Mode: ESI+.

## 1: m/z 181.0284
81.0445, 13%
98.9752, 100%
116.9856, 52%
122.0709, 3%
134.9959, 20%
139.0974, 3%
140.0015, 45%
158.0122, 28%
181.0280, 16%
Reads as calcium adduct ion (CaC6H9N2O2+). (p = 0.89). Observed at 3.3 min.

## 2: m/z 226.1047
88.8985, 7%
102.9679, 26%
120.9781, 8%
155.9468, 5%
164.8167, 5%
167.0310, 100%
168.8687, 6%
Tentatively Acetylcarnitine, CC(=O)OC(CC(=O)O)C[N+](C)(C)C (C9H17NO4, [M+Na]+). A better scan would help confirm this. (p = 0.62). Observed at 3.3 min.
Peaks: 167.0310 C6H8NaO4+ loss of C3H9N
Ranked candidates: Acetylcarnitine, CC(=O)OC(CC(=O)O)C[N+](C)(C)C as [M+Na]+, p=0.62; (2-acetyloxy-1-carboxypropyl)-trimethylazanium, CC(=O)OC(C)C(C(=O)[O-])[N+](C)(C)C as [M+Na]+, p=0.03; not listed, p=0.35

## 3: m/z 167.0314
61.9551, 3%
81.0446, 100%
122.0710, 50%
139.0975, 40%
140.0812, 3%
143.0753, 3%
Tentative composition C6H8NaO4+. Some main peaks are unassigned, so the spectrum may be mixed. Observed at 3.3 min.

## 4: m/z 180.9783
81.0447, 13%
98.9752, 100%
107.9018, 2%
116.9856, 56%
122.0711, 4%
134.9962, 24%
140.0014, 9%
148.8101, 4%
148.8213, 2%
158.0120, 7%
Reads as inorganic or metal-containing ion. (p = 0.80). Observed at 3.2 min.

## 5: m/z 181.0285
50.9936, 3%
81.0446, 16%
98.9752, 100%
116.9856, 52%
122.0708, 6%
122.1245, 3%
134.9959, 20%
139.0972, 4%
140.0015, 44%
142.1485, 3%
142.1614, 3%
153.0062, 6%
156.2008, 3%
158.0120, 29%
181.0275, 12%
Reads as calcium adduct ion (CaC6H9N2O2+). (p = 0.89). Observed at 3.2 min.

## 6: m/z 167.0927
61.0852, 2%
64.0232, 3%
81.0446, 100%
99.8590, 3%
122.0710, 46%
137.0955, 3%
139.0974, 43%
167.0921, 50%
Tentatively 4-amino-5-formamidomethyl-2-methylpyrimidine, Cc1ncc(CNC=O)c(N)n1 (C7H10N4O, [M+H]+). Class: Diazines. (p = 0.65). Observed at 3.5 min.
Peaks: 81.0446 C4H5N2+ loss of C3H6N2O; 122.0710 C6H8N3+ loss of CH3NO; 139.0974 C6H11N4+ loss of CO; 167.0921 C7H11N4O+ (precursor)
Ranked candidates for C7H10N4O [M+H]+: 4-amino-5-formamidomethyl-2-methylpyrimidine, Cc1ncc(CNC=O)c(N)n1, p=0.65; not listed, p=0.35

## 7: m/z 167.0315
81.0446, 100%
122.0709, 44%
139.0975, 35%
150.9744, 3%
Tentative composition C6H8NaO4+. Some main peaks are unassigned, so the spectrum may be mixed. Observed at 3.4 min.

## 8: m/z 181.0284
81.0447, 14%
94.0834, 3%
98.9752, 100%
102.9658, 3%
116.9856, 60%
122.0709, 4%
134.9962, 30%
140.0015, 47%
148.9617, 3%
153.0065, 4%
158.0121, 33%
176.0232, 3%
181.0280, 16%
Reads as calcium adduct ion (CaC6H9N2O2+). (p = 0.89). Observed at 3.5 min.

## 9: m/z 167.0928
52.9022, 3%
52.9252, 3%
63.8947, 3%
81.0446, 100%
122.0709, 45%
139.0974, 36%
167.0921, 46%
Tentatively 4-amino-5-formamidomethyl-2-methylpyrimidine, Cc1ncc(CNC=O)c(N)n1 (C7H10N4O, [M+H]+). Class: Diazines. (p = 0.65). Observed at 3.2 min.
Peaks: 81.0446 C4H5N2+ loss of C3H6N2O; 122.0709 C6H8N3+ loss of CH3NO; 139.0974 C6H11N4+ loss of CO; 167.0921 C7H11N4O+ (precursor)
Ranked candidates for C7H10N4O [M+H]+: 4-amino-5-formamidomethyl-2-methylpyrimidine, Cc1ncc(CNC=O)c(N)n1, p=0.65; not listed, p=0.35

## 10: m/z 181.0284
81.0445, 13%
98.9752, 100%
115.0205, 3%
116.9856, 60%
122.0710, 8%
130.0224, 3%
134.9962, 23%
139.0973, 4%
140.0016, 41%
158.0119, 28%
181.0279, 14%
Reads as calcium adduct ion (CaC6H9N2O2+). (p = 0.89). Observed at 3.4 min.

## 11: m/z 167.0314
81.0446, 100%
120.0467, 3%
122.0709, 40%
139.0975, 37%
Tentative composition C6H8NaO4+. Some main peaks are unassigned, so the spectrum may be mixed. Observed at 3.2 min.

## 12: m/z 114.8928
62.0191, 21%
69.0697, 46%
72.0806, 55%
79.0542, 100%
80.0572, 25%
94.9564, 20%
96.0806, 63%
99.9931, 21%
Unassigned. Observed at 3.3 min.

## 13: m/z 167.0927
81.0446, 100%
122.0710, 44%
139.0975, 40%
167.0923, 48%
Tentatively 4-amino-5-formamidomethyl-2-methylpyrimidine, Cc1ncc(CNC=O)c(N)n1 (C7H10N4O, [M+H]+). Class: Diazines. (p = 0.66). Observed at 3.3 min.
Peaks: 81.0446 C4H5N2+ loss of C3H6N2O; 122.0710 C6H8N3+ loss of CH3NO; 139.0975 C6H11N4+ loss of CO; 167.0923 C7H11N4O+ (precursor)
Ranked candidates for C7H10N4O [M+H]+: 4-amino-5-formamidomethyl-2-methylpyrimidine, Cc1ncc(CNC=O)c(N)n1, p=0.66; not listed, p=0.34

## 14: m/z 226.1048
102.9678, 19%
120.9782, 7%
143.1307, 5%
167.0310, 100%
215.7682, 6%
Tentatively Acetylcarnitine, CC(=O)OC(CC(=O)O)C[N+](C)(C)C (C9H17NO4, [M+Na]+). A better scan would help confirm this. (p = 0.63). Observed at 3.4 min.
Peaks: 167.0310 C6H8NaO4+ loss of C3H9N
Ranked candidates: Acetylcarnitine, CC(=O)OC(CC(=O)O)C[N+](C)(C)C as [M+Na]+, p=0.63; (2-acetyloxy-1-carboxypropyl)-trimethylazanium, CC(=O)OC(C)C(C(=O)[O-])[N+](C)(C)C as [M+Na]+, p=0.04; not listed, p=0.33

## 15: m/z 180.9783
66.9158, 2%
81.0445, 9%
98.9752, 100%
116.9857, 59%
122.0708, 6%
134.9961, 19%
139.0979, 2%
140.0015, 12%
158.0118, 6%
Reads as inorganic or metal-containing ion. (p = 0.80). Observed at 3.4 min.

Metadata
MS platform: Thermo Fusion
Sample: run type: standard; method: positive ion mode; material: metabolite standards
Study: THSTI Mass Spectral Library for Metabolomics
